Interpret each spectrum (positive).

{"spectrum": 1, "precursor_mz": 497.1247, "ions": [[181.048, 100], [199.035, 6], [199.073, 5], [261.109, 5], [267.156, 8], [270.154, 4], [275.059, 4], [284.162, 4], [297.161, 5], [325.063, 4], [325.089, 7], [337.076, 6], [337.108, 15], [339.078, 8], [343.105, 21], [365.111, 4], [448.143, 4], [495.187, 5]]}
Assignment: Tentatively COc1cc(C(=O)OCC2OC(Oc3cc(C(=O)O)ccc3O)C(O)C(O)C2O)cc(OC)c1O or a related isomer (C22H24O13, [M+H]+). Likely class: Tannins. This scan alone may not settle the call. tR 176 s.
Annotated peaks: 365.111 C14H21O11+ loss of C8H4O2; 343.105 C15H19O9+ loss of C7H6O4; 337.108 C20H17O5+ loss of C2H8O8; 337.076 C12H17O11+ loss of C10H8O2; 325.089 C15H17O8+ loss of C7H8O5; 275.059 C7H15O11+; 181.048 C9H9O4+

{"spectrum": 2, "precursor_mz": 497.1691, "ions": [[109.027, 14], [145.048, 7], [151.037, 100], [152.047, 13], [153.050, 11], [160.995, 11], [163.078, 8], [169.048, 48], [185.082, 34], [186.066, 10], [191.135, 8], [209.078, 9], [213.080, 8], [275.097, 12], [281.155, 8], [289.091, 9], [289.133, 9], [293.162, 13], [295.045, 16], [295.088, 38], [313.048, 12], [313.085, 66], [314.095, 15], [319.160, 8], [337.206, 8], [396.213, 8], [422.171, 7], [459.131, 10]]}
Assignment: Ion formula probably C23H29O12+. This scan alone may not settle the call. tR 199 s.
Chance of each structure for C23H28O12 [M+H]+: 11% COc1cc(C(=O)OCC2OC(Oc3cc(OC)c(OC)c(OC)c3)C(O)C(O)C2O)ccc1O; 89% none of these
Annotated peaks: 295.045 C13H11O8+; 289.091 C12H17O8+; 281.155 C19H21O2+; 275.097 C8H19O10+; 185.082 C9H13O4+; 169.048 C8H9O4+; 151.037 C8H7O3+; 145.048 C6H9O4+; 109.027 C6H5O2+

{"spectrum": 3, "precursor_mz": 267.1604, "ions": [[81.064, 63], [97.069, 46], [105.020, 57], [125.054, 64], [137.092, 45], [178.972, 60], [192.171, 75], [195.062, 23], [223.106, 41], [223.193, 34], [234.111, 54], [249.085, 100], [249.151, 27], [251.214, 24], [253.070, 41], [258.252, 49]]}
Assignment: Ion formula probably C15H23O4+. This scan alone may not settle the call. Much of the strong signal is not assigned to this ion. tR 227 s.

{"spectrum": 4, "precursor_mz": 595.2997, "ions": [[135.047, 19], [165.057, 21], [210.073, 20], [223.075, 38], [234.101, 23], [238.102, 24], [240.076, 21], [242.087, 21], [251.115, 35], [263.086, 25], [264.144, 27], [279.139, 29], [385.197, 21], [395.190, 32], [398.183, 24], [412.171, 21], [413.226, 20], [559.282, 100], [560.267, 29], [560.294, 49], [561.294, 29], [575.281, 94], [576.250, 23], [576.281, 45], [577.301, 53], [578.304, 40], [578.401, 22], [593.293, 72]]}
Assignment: Mass differences fit H2O + NH3 to 560.267, 2 H2O to 559.282. tR 353 s.

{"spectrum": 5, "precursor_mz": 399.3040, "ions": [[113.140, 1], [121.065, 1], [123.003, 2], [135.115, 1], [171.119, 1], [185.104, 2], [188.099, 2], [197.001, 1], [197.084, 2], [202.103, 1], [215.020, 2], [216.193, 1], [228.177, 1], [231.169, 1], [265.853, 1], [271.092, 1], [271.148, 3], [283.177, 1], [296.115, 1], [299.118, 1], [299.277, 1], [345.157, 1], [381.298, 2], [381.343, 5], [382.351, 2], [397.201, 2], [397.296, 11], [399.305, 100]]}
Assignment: Ion formula probably C21H44NaO5+. This ion alone may not settle the call. tR 392 s.

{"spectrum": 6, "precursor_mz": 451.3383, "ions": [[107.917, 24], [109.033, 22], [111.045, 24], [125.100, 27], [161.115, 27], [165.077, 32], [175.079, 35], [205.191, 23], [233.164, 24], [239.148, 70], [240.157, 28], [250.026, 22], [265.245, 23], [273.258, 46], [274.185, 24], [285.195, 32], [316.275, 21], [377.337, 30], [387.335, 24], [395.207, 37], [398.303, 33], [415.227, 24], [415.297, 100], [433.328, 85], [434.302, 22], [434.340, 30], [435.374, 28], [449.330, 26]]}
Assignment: Mass differences fit H2O to 433.328, C2H2O3 to 377.337. tR 413 s.

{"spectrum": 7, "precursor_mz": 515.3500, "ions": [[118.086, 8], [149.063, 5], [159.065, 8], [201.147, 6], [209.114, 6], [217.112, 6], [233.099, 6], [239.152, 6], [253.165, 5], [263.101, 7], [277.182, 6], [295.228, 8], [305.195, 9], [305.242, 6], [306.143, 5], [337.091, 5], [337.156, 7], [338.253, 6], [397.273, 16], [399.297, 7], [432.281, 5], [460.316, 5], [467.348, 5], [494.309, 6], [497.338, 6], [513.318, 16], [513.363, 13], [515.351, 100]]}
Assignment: Mass differences fit H2O to 497.338, CH4S to 467.348. Fragments with one fitting formula: 118.086 C5H12NO2+. tR 443 s.

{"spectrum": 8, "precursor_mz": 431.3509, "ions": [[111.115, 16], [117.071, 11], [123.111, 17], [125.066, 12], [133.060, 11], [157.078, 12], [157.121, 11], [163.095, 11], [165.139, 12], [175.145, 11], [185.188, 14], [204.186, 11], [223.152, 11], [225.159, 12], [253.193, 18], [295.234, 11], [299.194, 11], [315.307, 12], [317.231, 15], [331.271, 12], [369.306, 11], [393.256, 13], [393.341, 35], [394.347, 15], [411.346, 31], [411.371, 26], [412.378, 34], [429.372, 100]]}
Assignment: Mass differences fit HF to 411.346. Fragments with one fitting formula: 111.115 C8H15+. tR 454 s.

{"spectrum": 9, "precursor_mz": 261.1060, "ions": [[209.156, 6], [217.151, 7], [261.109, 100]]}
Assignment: Ion formula probably C13H18NaO4+. This ion alone may not settle the call. tR 469 s.

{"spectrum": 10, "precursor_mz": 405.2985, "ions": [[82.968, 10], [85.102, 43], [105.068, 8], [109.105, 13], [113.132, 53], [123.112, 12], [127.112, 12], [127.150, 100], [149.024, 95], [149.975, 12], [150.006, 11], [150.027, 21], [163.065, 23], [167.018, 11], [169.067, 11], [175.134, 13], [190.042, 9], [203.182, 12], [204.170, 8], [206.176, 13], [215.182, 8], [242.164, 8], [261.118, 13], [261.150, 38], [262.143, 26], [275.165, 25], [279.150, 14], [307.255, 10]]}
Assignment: C25H41O4+; most likely C25H40O4 as [M+H]+. No structure assigned. tR 511 s.

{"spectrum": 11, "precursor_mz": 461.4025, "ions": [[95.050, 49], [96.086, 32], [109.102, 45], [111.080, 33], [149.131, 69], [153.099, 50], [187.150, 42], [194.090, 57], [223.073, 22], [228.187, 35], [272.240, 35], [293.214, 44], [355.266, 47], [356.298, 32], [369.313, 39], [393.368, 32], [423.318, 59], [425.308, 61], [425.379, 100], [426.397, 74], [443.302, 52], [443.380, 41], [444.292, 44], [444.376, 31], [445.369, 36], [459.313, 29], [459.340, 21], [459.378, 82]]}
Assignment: Ion formula probably C30H53O3+. This scan alone may not settle the call. Much of the strong signal is not assigned to this ion. tR 513 s.

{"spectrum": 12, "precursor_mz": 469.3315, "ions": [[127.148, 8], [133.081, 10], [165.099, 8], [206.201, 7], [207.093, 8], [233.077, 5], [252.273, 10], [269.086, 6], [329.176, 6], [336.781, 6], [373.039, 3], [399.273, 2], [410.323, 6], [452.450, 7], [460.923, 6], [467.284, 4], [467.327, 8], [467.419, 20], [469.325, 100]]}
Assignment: Ion formula C28H46NaO4+; adduct and structure open. This ion alone may not settle the call. tR 540 s.

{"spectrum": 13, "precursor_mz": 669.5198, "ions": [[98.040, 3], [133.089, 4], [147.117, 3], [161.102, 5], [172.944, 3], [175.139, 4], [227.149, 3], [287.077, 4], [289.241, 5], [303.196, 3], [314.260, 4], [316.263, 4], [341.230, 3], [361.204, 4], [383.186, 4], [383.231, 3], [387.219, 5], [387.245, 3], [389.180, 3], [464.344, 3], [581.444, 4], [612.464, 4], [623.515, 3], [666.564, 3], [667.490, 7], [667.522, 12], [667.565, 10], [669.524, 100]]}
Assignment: Mass differences fit CH2O2 to 623.515. Fragments with one fitting formula: 147.117 C11H15+. tR 568 s.

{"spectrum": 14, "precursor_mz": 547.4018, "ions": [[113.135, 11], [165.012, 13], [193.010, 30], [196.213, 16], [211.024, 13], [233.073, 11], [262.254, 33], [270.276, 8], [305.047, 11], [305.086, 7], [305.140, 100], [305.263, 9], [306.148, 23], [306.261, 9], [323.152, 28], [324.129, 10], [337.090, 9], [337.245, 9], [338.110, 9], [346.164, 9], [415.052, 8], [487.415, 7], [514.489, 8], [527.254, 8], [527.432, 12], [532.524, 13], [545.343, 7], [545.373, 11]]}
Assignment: C33H55O6+; most likely C33H54O6 as [M+H]+. No structure assigned. Likely class: Benzene and substituted derivatives. tR 589 s.
Chance of each structure for C33H54O6 [M+H]+: 30% Tris(2-ethylhexyl)trimellitate, CCCCC(CC)COC(=O)c1ccc(C(=O)OCC(CC)CCCC)c(C(=O)OCC(CC)CCCC)c1; 14% trioctyl benzene-1,2,4-tricarboxylate, CCCCCCCCOC(=O)c1ccc(C(=O)OCCCCCCCC)c(C(=O)OCCCCCCCC)c1; 5% tris(2-methylheptyl) benzene-1,2,4-tricarboxylate, CCCCCC(C)COC(=O)c1ccc(C(=O)OCC(C)CCCCC)c(C(=O)OCC(C)CCCCC)c1; 51% none of these
Annotated peaks: 323.152 C17H23O6+; 305.140 C17H21O5+; 211.024 C9H7O6+

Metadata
Organism: Homo sapiens
Mass spectrometer: maXis
This injection: extract: 80% methanol; material: skin swab; method: reverse phase C18, positive ESI, maXis II; treatment: decomposition of donor body outdoors; clinical group: deceased
Study: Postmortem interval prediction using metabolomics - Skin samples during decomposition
